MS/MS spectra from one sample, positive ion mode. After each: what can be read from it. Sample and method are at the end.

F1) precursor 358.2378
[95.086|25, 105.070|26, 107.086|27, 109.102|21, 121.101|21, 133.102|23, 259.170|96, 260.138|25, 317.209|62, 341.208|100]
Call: Fragments with one fitting formula: 109.102 C8H13+, 107.086 C8H11+, 105.070 C8H9+, 95.086 C7H11+. No formula scored well. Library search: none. Retention time: 276 s.

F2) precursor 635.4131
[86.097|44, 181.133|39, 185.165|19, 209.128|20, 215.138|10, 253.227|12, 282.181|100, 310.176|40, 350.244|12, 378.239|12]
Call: Fragments with one fitting formula: 86.097 C5H12N+. Possible markers: 86.097 (leucine or isoleucine immonium). No formula scored well. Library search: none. Retention time: 277 s.

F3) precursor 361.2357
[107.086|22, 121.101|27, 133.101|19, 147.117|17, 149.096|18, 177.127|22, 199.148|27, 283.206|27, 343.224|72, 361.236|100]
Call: Fragments with one fitting formula: 149.096 C10H13O+, 147.117 C11H15+, 107.086 C8H11+. No formula scored well. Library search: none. Retention time: 278 s.

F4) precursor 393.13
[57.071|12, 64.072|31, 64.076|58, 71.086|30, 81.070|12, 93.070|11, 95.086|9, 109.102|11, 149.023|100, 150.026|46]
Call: Fragments with one fitting formula: 109.102 C8H13+, 95.086 C7H11+, 93.070 C7H9+, 81.070 C6H9+, 71.086 C5H11+, 57.071 C4H9+. No formula scored well. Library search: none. Retention time: 278 s.

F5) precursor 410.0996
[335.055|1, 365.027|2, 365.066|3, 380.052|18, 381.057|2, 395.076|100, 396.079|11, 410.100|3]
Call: No formula scored well. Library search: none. Retention time: 278 s.

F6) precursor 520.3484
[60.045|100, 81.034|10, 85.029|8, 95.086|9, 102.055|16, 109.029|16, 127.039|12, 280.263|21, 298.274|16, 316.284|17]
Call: Fragments with one fitting formula: 127.039 C6H7O3+, 109.029 C6H5O2+, 102.055 C4H8NO2+, 95.086 C7H11+, 85.029 C4H5O2+, 81.034 C5H5O+, 60.045 C2H6NO+. No formula scored well. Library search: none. Retention time: 279 s.

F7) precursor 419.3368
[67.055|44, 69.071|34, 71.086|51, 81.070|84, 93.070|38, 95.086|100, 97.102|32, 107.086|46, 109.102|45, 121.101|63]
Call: Fragments with one fitting formula: 109.102 C8H13+, 107.086 C8H11+, 97.102 C7H13+, 95.086 C7H11+, 93.070 C7H9+, 81.070 C6H9+, 71.086 C5H11+, 69.071 C5H9+, 67.055 C5H7+. No formula scored well. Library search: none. Retention time: 281 s.

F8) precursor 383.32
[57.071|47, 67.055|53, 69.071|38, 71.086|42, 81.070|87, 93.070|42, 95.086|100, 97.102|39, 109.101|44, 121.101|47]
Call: Fragments with one fitting formula: 109.101 C8H13+, 97.102 C7H13+, 95.086 C7H11+, 93.070 C7H9+, 81.070 C6H9+, 71.086 C5H11+, 69.071 C5H9+, 67.055 C5H7+, 57.071 C4H9+. No formula scored well. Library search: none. Retention time: 281 s.

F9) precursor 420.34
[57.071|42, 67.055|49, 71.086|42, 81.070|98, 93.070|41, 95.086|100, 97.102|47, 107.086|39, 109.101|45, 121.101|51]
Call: Tentative composition C23H47O6+. What was isolated is the M+1 isotope of that ion. Retention time: 282 s.

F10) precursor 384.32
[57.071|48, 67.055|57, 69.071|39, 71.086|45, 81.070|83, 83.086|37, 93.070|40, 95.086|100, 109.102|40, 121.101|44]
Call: Tentative composition C23H43O4+. What was isolated is the M+1 isotope of that ion. Retention time: 282 s.

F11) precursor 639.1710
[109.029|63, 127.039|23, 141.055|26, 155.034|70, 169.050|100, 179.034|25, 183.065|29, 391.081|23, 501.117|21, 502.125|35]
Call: Fragments with one fitting formula: 141.055 C7H9O3+, 127.039 C6H7O3+, 109.029 C6H5O2+. No formula scored well. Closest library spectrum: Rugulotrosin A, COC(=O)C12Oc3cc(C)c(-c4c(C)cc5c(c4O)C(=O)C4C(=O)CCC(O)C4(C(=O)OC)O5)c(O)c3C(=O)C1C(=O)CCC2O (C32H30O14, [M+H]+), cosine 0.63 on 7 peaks; too weak to name it. Retention time: 287 s.

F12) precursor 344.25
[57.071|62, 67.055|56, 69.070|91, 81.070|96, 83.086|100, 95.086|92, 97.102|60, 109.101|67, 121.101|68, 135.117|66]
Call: Tentative composition C19H35O5+. What was isolated is the M+1 isotope of that ion. Retention time: 290 s.

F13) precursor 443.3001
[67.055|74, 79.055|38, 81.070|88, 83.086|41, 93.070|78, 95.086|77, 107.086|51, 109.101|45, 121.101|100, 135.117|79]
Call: Fragments with one fitting formula: 109.101 C8H13+, 107.086 C8H11+, 95.086 C7H11+, 93.070 C7H9+, 83.086 C6H11+, 81.070 C6H9+, 79.055 C6H7+, 67.055 C5H7+. No formula scored well. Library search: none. Retention time: 292 s.

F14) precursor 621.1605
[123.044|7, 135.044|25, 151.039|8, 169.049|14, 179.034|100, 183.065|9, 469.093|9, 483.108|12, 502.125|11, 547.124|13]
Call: Fragments with one fitting formula: 123.044 C7H7O2+. No formula scored well. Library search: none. Retention time: 293 s.

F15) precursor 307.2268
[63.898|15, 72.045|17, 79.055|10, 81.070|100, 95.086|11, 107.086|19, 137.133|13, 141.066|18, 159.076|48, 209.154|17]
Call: Fragments with one fitting formula: 137.133 C10H17+, 107.086 C8H11+, 95.086 C7H11+, 81.070 C6H9+, 79.055 C6H7+, 72.045 C3H6NO+. No formula scored well. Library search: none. Retention time: 295 s.

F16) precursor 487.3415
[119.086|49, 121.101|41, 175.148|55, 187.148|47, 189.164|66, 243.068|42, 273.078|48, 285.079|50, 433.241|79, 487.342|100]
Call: Fragments with one fitting formula: 119.086 C9H11+. No formula scored well. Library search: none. Retention time: 295 s.

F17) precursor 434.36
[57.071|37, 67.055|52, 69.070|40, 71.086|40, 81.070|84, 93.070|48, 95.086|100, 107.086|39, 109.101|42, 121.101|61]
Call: Fragments with one fitting formula: 109.101 C8H13+, 107.086 C8H11+, 95.086 C7H11+, 93.070 C7H9+, 81.070 C6H9+, 71.086 C5H11+, 69.070 C5H9+, 67.055 C5H7+, 57.071 C4H9+. No formula scored well. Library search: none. Retention time: 295 s.

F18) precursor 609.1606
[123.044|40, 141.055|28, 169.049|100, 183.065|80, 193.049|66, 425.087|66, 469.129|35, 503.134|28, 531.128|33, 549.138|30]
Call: Fragments with one fitting formula: 141.055 C7H9O3+, 123.044 C7H7O2+. No formula scored well. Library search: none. Retention time: 298 s.

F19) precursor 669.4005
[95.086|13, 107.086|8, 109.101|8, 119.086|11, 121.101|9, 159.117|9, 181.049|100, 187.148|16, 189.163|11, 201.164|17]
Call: Fragments with one fitting formula: 159.117 C12H15+, 119.086 C9H11+, 109.101 C8H13+, 107.086 C8H11+, 95.086 C7H11+. No formula scored well. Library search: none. Retention time: 301 s.

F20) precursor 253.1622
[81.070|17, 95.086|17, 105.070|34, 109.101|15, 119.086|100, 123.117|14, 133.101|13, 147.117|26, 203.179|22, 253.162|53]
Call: Fragments with one fitting formula: 147.117 C11H15+, 123.117 C9H15+, 119.086 C9H11+, 109.101 C8H13+, 105.070 C8H9+, 95.086 C7H11+, 81.070 C6H9+. No formula scored well. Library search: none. Retention time: 301 s.

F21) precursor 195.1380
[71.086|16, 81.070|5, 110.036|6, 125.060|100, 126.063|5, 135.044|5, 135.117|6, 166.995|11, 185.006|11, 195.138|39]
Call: Fragments with one fitting formula: 125.060 C7H9O2+, 81.070 C6H9+, 71.086 C5H11+. No formula scored well. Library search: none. Retention time: 301 s.

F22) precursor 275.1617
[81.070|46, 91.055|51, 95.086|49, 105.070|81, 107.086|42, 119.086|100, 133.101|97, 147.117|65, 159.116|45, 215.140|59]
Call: Fragments with one fitting formula: 147.117 C11H15+, 119.086 C9H11+, 107.086 C8H11+, 105.070 C8H9+, 95.086 C7H11+, 91.055 C7H7+, 81.070 C6H9+. Possible markers: 91.055 (benzyl or tropylium). No formula scored well. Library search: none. Retention time: 301 s.

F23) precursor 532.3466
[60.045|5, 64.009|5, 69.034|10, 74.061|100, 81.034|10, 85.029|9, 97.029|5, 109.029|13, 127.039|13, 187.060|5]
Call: Fragments with one fitting formula: 127.039 C6H7O3+, 109.029 C6H5O2+, 97.029 C5H5O2+, 85.029 C4H5O2+, 81.034 C5H5O+, 74.061 C3H8NO+, 69.034 C4H5O+. No formula scored well. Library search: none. Retention time: 303 s.

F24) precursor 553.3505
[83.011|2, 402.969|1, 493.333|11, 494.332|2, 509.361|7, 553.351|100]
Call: No formula scored well. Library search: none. Retention time: 303 s.

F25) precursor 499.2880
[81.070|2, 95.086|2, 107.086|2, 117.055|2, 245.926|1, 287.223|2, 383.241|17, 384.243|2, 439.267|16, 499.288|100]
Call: Fragments with one fitting formula: 117.055 C5H9O3+, 107.086 C8H11+, 95.086 C7H11+, 81.070 C6H9+. No formula scored well. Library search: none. Retention time: 305 s.

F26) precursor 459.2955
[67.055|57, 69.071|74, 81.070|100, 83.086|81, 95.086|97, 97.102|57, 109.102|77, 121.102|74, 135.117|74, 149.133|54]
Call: Fragments with one fitting formula: 149.133 C11H17+, 109.102 C8H13+, 97.102 C7H13+, 95.086 C7H11+, 83.086 C6H11+, 81.070 C6H9+, 69.071 C5H9+, 67.055 C5H7+. No formula scored well. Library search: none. Retention time: 305 s.

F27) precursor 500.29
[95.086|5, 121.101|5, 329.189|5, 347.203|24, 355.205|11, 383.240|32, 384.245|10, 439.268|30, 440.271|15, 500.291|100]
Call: Fragments with one fitting formula: 95.086 C7H11+. No formula scored well. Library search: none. Retention time: 305 s.

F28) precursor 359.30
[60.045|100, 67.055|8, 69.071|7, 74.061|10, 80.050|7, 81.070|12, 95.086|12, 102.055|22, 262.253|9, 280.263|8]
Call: The ion is C20H40NO4+. What was isolated is the M+1 isotope of that ion. Retention time: 306 s.

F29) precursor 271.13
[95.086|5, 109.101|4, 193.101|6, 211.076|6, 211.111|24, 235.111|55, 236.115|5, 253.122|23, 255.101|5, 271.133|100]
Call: Fragments with one fitting formula: 109.101 C8H13+, 95.086 C7H11+. No formula scored well. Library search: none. Retention time: 308 s.

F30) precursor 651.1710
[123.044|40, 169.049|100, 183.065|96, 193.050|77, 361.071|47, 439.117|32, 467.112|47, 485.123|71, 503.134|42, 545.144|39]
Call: Fragments with one fitting formula: 123.044 C7H7O2+. No formula scored well. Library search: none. Retention time: 310 s.

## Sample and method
Source: Euphorbiaceae
Mass spectrometer: Q-Exactive Plus
Preparation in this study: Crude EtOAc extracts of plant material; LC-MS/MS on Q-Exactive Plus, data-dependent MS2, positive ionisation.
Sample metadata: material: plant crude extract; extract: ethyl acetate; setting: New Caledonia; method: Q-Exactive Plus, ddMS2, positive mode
Project: New Caledonian Euphorbiaceae part2
MassIVE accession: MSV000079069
